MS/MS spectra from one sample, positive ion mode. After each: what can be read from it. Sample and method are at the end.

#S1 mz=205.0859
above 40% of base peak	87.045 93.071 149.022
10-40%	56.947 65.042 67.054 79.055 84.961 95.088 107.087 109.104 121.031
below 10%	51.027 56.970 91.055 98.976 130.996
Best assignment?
Tentative composition C12H13O3+. Another ion of the same compound would help confirm this. It comes off at 15.3 min.

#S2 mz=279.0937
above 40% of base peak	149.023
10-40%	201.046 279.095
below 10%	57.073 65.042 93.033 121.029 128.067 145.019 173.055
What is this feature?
Ion formula C18H16OP+; adduct and structure open. Some main peaks are unassigned, so the spectrum may be mixed. It comes off at 15.4 min.

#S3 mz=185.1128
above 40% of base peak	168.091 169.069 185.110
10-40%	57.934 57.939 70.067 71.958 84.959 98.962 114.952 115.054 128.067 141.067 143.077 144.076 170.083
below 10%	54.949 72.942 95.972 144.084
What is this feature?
No confident match or formula. It comes off at 15.4 min.

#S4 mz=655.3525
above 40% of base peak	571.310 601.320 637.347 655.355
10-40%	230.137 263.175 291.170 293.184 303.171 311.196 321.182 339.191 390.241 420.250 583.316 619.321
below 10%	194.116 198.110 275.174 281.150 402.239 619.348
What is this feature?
Neutral losses: H2O to 637.347, 3 H2O to 601.320. It comes off at 15.7 min.

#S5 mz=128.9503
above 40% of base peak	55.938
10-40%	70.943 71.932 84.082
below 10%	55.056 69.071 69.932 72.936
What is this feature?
Reads as inorganic or metal-containing ion. Confidence 0.80. It comes off at 15.4 min.

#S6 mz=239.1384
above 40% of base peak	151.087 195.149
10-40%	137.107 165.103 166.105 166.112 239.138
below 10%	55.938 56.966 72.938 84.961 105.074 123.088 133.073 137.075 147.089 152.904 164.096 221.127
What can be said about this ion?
Ion C12H19N2O3+, likely [M+H]+ of C12H18N2O3; structure open. Confidence 0.77. It comes off at 15.7 min.
Assigned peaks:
  239.138 = C12H19N2O3+ precursor
  195.149 = C11H19N2O+ loss of CO2
  165.103 = C9H13N2O+ loss of C3H6O2
  151.087 = C8H11N2O+ loss of C4H8O2
  137.107 = C8H13N2+ loss of C4H6O3

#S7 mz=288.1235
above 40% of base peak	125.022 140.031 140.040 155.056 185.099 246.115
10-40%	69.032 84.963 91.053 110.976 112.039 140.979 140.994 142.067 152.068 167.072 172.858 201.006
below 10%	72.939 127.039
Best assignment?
Neutral losses: C2H2O to 246.115, C6H10O4 to 142.067. It comes off at 15.4 min.

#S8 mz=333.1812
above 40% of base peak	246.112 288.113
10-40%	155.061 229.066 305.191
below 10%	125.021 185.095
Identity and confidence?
Tentative composition C18H25N2O4+. Confidence 0.68. It comes off at 15.4 min.
Assigned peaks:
  246.112 = C14H16NO3+ loss of C4H9NO
  155.061 = C10H7N2+ loss of C8H18O4

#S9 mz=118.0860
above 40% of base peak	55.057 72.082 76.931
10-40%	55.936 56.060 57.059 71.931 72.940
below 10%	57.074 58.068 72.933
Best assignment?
Ion formula C5H12NO2+; adduct and structure open. Some main peaks are unassigned, so the spectrum may be mixed. It comes off at 15.8 min.

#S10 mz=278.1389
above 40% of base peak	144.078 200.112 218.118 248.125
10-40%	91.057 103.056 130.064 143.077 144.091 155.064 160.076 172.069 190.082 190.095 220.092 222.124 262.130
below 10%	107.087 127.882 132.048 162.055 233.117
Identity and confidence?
Ion C15H20NO4+, likely [M+H]+ of C15H19NO4; structure open. It comes off at 15.4 min.

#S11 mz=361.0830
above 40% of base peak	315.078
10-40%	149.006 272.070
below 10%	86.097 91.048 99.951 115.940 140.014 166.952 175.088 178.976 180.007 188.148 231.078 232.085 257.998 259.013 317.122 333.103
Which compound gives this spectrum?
Neutral losses: CH2O2 to 315.078. Ranked ion formulas (unconfirmed): C15H18N2NaO5S+ 0.09. It comes off at 15.6 min.

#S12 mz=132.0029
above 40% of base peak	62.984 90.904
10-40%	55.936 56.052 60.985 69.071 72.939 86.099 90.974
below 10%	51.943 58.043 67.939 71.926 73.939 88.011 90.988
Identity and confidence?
Reads as inorganic or metal-containing ion. Confidence 0.80. It comes off at 15.4 min.

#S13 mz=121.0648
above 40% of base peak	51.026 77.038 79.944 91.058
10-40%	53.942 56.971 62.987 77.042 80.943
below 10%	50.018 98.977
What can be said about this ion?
Ion formula C8H9O+; adduct and structure open. Some main peaks are unassigned, so the spectrum may be mixed. It comes off at 15.4 min.

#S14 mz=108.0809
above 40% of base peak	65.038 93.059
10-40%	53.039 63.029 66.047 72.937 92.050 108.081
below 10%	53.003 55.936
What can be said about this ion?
Tentative composition C7H10N+. The call may need more than this one scan. It comes off at 15.8 min.

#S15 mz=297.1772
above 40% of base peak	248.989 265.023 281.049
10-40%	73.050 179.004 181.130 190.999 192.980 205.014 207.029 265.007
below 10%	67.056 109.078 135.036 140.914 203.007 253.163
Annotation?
Reads as siloxane background ion. Confidence 0.95. It comes off at 15.5 min.

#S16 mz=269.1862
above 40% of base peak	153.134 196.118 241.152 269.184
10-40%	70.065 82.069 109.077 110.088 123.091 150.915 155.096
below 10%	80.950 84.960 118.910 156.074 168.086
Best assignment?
By mass alone: 123.091 C7H11N2+, 109.077 C6H9N2+, 70.065 C4H8N+. It comes off at 15.8 min.

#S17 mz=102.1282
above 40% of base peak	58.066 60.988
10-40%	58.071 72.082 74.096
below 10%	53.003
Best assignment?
Tentative composition C6H16N+. The call may need more than this one scan. Confidence 0.60. It comes off at 15.5 min.
Assigned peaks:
  74.096 = C4H12N+ loss of C2H4
  58.066 = C3H8N+ loss of C3H8
Ranked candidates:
  21% Triethylamine, CCN(CC)CC as [M+H]+
  6% hexylamine, CCCCCCN as [M+H]+
  3% diethyl(dimethyl)azanium, CC[N+](C)(C)CC as [M]+
  70% something else

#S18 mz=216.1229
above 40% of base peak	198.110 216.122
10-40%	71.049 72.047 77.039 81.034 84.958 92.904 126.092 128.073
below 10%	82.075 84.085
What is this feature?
Tentative composition C10H18NO4+. The call may need more than this one scan. It comes off at 15.4 min.

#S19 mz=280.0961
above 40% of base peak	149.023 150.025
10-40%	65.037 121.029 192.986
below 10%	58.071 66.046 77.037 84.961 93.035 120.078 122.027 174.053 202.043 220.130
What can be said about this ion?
Tentative composition C18H16OP+. What was isolated is the M+1 isotope of that ion. It comes off at 15.3 min.

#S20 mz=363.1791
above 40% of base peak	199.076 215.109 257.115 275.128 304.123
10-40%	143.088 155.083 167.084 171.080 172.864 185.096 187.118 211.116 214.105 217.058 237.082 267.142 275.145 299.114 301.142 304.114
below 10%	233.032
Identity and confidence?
Ion formula C20H27O6+; adduct and structure open. It comes off at 15.6 min.

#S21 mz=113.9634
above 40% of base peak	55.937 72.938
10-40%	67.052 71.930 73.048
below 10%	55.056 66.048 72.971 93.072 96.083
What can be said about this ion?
Reads as inorganic or metal-containing ion. Confidence 0.80. It comes off at 15.4 min.

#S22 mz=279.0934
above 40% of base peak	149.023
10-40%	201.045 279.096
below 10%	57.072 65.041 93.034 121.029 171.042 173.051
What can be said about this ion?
Ion formula C18H16OP+; adduct and structure open. Some main peaks are unassigned, so the spectrum may be mixed. It comes off at 15.8 min.

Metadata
Source given for the study: vinegar
Instrument: Agilent 5977B,  TripleTOF5600
This injection: material: commercial vinegar
Project: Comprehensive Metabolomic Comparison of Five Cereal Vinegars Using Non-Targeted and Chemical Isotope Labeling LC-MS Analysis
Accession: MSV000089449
